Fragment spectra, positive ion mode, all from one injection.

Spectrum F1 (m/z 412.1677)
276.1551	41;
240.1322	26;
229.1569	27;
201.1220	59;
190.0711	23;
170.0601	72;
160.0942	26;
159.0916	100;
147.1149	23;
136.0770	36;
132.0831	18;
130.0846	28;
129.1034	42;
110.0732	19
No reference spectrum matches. No confident formula. Fragments with one fitting formula: 159.0916 C10H11N2+, 129.1034 C6H13N2O+. It comes off at 2.9 min.

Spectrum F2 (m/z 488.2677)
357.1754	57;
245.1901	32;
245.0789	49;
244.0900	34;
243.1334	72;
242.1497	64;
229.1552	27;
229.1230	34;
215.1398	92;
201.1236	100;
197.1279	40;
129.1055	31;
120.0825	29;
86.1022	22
C21H38N5O8+; most likely C21H37N5O8 as [M+H]+. No structure assigned. This scan alone may not settle the call. Confidence 0.80. It comes off at 3.5 min.
Assigned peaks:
- 197.1279 C10H17N2O2+
- 201.1236 C9H17N2O3+
- 215.1398 C10H19N2O3+
- 229.1230 C15H17O2+
- 229.1552 C11H21N2O3+
- 242.1497 C11H20N3O3+
- 243.1334 C11H19N2O4+
- 245.0789 C12H11N3O3+•
- 245.1901 C17H25O+
- 357.1754 C15H25N4O6+ (C6H13NO2 lost)

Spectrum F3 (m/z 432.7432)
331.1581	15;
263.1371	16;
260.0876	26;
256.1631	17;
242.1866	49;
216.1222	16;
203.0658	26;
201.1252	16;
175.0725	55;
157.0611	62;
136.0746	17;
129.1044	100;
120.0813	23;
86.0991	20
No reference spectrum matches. No confident formula. Fragments with one fitting formula: 120.0813 C8H10N+. It comes off at 3.7 min.

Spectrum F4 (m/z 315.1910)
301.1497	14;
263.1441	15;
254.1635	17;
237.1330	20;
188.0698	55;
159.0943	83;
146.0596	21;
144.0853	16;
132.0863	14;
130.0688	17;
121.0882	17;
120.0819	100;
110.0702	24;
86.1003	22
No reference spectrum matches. No confident formula. Fragments with one fitting formula: 120.0819 C8H10N+. It comes off at 3.5 min.

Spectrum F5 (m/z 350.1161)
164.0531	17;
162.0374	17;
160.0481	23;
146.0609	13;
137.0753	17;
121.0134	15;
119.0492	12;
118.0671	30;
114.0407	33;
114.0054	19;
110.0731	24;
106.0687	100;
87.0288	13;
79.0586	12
Likely Ampicillin, CC1(C)SC2C(NC(=O)C(N)c3ccccc3)C(=O)N2C1C(=O)O or a close isomer (C16H19N3O4S, [M+H]+). Confidence 0.78. It comes off at 3.0 min.
Assigned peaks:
- 106.0687 C4H12NS+
- 114.0054 C3H2N2O3+•
- 119.0492 C8H7O+
- 137.0753 C4H13N2OS+
- 146.0609 C9H8NO+
- 162.0374 C9H8NS+ (C7H12N2O4 lost)
- 164.0531 C9H10NS+ (C7H10N2O4 lost)
Candidates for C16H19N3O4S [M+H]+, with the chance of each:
- Ampicillin, CC1(C)SC2C(NC(=O)C(N)c3ccccc3)C(=O)N2C1C(=O)O: 0.78
- cephradine, CC1=C(C(=O)O)N2C(=O)C(NC(=O)C(N)C3=CCC=CC3)C2SC1: 0.11
- CC1(C)SC(=O)C(NC(=O)C(N)c2ccccc2)=CNC1C(=O)O: 0.04
- something else: 0.07

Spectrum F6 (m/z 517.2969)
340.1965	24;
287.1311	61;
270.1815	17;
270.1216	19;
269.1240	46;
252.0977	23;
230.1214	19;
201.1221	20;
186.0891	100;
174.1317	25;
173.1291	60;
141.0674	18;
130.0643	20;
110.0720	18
C22H41N6O8+; most likely C22H40N6O8 as [M+H]+. No structure assigned. This scan alone may not settle the call. Confidence 0.82. It comes off at 3.1 min.
Assigned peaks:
- 110.0720 C5H8N3+
- 130.0643 C9H8N+
- 173.1291 C8H17N2O2+
- 252.0977 C11H14N3O4+
- 270.1815 C13H24N3O3+
- 287.1311 C6H19N6O7+

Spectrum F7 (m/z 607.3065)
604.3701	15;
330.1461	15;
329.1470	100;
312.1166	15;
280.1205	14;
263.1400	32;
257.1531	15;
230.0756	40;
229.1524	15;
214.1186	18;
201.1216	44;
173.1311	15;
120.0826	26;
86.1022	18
C28H43N6O9+; most likely C28H42N6O9 as [M+H]+. No structure assigned. This scan alone may not settle the call. Confidence 0.74. It comes off at 3.7 min.
Assigned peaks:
- 214.1186 C9H16N3O3+
- 257.1531 C17H21O2+
- 263.1400 C14H19N2O3+
- 280.1205 C15H14N5O+
- 312.1166 C8H18N5O8+
- 329.1470 C13H21N4O6+
- 330.1461 C17H20N3O4+

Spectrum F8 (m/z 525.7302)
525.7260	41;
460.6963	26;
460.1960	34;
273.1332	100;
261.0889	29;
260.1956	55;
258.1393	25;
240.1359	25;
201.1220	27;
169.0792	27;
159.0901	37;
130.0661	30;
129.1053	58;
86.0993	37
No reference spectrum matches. No confident formula. Fragments with one fitting formula: 130.0661 C9H8N+. It comes off at 3.7 min.

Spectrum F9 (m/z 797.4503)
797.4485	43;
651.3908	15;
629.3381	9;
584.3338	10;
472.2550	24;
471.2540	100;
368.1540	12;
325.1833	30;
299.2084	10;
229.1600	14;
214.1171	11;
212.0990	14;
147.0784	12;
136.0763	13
Tentative composition C35H61N10O11+. This scan alone may not settle the call. Confidence 0.73. It comes off at 3.6 min.
Assigned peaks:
- 136.0763 C8H10NO+
- 147.0784 C8H9N3+•
- 229.1600 C16H21O+
- 299.2084 C14H27N4O3+
- 797.4485 precursor

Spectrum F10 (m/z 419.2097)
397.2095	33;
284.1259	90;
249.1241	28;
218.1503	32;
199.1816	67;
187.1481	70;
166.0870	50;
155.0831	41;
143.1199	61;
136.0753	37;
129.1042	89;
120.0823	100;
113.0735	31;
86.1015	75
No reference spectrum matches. No confident formula. It comes off at 3.3 min.

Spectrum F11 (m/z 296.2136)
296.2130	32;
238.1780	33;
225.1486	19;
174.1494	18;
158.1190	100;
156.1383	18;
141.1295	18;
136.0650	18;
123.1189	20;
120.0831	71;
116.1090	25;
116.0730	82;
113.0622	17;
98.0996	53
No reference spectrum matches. No confident formula. It comes off at 0.6 min.

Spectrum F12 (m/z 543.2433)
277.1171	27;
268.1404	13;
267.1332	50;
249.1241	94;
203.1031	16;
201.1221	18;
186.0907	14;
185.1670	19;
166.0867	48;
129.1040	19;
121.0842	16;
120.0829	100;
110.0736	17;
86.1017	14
C27H35N4O8+; most likely C27H34N4O8 as [M+H]+. No structure assigned. Confidence 0.92. It comes off at 3.6 min.
Assigned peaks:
- 166.0867 C9H12NO2+
- 186.0907 C12H12NO+
- 203.1031 C8H15N2O4+
- 249.1241 C13H17N2O3+
- 267.1332 C13H19N2O4+
- 268.1404 C10H22NO7+
- 277.1171 C14H17N2O4+
Candidates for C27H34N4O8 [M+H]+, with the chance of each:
- CC(O)C(NC(=O)C(CCC(=O)O)NC(=O)C(N)Cc1ccccc1)C(=O)NC(Cc1ccccc1)C(=O)O (in silico): 0.16
- something else: 0.84

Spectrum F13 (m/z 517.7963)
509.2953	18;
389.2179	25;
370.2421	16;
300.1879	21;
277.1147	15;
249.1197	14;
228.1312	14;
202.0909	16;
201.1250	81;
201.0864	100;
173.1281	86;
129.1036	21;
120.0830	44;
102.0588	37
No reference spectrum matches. No confident formula. It comes off at 3.9 min.

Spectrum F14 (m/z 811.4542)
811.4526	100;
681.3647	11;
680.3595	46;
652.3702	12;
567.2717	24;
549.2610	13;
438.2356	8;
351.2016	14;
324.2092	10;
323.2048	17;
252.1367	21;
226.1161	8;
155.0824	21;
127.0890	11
Tentative composition C37H63N8O12+. Confidence 0.59. It comes off at 3.9 min.
Assigned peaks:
- 155.0824 C7H11N2O2+
- 549.2610 C20H37N8O10+
- 567.2717 C20H39N8O11+
- 680.3595 C31H50N7O10+ (C6H13NO2 lost)
- 811.4526 precursor

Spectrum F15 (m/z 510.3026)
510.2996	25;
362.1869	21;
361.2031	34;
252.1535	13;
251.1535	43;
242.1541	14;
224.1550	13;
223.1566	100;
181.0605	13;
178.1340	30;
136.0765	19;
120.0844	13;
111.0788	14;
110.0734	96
Tentative composition C23H40N7O6+. This scan alone may not settle the call. Confidence 0.67. It comes off at 3.2 min.
Assigned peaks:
- 136.0765 C8H10NO+
- 178.1340 C10H16N3+
- 181.0605 C8H9N2O3+
- 223.1566 C11H19N4O+
- 224.1550 C17H20+•
- 242.1541 C16H20NO+
- 251.1535 C17H19N2+
- 510.2996 precursor

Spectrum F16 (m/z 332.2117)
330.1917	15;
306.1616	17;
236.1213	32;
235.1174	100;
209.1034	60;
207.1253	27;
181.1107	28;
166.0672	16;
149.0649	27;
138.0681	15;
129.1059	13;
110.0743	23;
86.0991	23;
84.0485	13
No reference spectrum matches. No confident formula. It comes off at 3.6 min.

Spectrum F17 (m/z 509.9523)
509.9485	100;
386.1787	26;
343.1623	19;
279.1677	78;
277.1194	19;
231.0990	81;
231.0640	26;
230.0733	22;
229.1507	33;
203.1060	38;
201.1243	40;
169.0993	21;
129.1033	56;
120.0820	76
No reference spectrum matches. No confident formula. Fragments with one fitting formula: 129.1033 C6H13N2O+, 120.0820 C8H10N+. It comes off at 3.7 min.

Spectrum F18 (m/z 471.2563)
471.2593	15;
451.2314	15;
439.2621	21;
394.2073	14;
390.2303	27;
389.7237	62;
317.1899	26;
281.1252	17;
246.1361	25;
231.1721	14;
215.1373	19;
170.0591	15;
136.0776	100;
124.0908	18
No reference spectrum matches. No confident formula. It comes off at 3.5 min.

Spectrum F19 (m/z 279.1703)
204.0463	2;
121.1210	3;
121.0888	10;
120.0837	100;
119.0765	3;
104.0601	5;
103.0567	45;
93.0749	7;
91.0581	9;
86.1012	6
Composition C15H23N2O3+; not identified further. This scan alone may not settle the call. Some main peaks are unassigned, so the spectrum may be mixed. It comes off at 3.4 min.

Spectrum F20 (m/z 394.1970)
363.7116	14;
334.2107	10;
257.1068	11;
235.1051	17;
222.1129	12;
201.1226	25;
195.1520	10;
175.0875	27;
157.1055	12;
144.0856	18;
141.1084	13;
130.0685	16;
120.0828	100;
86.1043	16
Tentative composition C19H28N3O6+. Some main peaks are unassigned, so the spectrum may be mixed. It comes off at 3.6 min.

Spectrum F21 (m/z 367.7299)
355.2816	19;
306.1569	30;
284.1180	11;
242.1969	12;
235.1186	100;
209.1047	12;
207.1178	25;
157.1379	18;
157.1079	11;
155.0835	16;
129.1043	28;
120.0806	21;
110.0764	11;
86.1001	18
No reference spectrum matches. No confident formula. Fragments with one fitting formula: 157.1079 C6H13N4O+, 120.0806 C8H10N+. It comes off at 3.6 min.

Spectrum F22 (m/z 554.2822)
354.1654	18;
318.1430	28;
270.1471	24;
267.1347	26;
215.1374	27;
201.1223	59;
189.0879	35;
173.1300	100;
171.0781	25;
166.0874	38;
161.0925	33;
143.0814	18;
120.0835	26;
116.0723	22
C25H40N5O9+; most likely C25H39N5O9 as [M+H]+. No structure assigned. This scan alone may not settle the call. Confidence 0.73. It comes off at 3.4 min.
Assigned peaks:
- 143.0814 C6H11N2O2+
- 161.0925 C6H13N2O3+
- 166.0874 C9H12NO2+
- 189.0879 C7H13N2O4+
- 267.1347 C13H19N2O4+
- 354.1654 C16H24N3O6+

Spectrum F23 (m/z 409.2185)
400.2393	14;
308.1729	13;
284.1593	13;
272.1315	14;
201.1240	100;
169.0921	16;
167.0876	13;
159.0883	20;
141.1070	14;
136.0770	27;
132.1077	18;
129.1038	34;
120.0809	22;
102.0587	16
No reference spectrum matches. No confident formula. Fragments with one fitting formula: 120.0809 C8H10N+. It comes off at 3.0 min.

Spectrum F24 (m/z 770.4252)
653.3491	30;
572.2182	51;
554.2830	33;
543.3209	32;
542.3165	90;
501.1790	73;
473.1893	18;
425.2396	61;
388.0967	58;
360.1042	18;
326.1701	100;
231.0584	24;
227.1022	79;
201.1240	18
C35H60N7O12+; most likely C35H59N7O12 as [M+H]+. No structure assigned. Confidence 0.85. It comes off at 3.8 min.
Assigned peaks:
- 201.1240 C9H17N2O3+
- 227.1022 C10H15N2O4+
- 473.1893 C19H29N4O10+
- 501.1790 C18H27N7O10+•
- 554.2830 C25H40N5O9+
- 572.2182 C23H34N5O12+ (C12H26N2 lost)
- 653.3491 C30H49N6O10+ (C5H11NO2 lost)

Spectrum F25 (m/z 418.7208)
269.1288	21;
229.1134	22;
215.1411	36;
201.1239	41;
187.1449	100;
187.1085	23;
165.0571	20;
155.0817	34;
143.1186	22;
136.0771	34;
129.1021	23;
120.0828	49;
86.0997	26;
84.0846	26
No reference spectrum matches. No confident formula. Fragments with one fitting formula: 143.1186 C7H15N2O+. It comes off at 3.2 min.

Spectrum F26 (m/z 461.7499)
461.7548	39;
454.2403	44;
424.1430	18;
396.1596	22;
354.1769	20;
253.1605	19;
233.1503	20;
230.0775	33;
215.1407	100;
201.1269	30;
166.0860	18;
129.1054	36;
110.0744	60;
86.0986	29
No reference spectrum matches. No confident formula. It comes off at 3.0 min.

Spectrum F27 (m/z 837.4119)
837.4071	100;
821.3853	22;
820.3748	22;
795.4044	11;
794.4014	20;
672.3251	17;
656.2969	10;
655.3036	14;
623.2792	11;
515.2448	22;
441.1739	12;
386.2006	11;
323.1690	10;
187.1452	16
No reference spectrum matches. No confident formula. Neutral losses: C2H2O to 795.4044. It comes off at 3.3 min.

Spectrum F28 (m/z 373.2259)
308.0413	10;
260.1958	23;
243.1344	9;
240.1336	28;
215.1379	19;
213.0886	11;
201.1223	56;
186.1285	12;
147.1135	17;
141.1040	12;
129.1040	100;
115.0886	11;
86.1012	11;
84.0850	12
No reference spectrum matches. No confident formula. It comes off at 2.9 min.

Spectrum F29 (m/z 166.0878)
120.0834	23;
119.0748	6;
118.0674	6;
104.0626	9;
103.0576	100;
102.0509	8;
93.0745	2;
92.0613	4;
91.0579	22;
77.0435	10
Tentative composition C9H12NO2+. Some main peaks are unassigned, so the spectrum may be mixed. It comes off at 0.5 min.

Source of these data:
Sample origin: Homo sapiens
Instrument: maXis
Preparation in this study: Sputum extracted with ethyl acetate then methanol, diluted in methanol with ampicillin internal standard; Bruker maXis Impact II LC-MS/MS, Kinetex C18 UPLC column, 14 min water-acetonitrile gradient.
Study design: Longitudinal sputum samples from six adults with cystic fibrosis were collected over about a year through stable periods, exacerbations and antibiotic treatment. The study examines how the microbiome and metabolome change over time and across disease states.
Extract: ethyl acetate and methanol
Clinical group: cystic fibrosis
Material: sputum
Method: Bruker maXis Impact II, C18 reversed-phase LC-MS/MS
Title: Longitudinal CF Sputum Samples
Tags: Cystic Fibrosis
